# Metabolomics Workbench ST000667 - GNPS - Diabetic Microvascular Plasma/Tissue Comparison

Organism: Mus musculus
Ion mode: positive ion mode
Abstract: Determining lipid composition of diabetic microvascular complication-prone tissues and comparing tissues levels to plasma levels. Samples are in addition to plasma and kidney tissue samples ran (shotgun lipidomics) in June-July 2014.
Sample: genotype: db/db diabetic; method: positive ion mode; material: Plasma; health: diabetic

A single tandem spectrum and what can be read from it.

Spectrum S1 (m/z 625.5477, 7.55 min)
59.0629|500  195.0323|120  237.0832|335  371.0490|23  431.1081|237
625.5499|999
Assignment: Ion formula C37H73N2O5+; adduct and structure open. Another ion of the same compound would help confirm this.
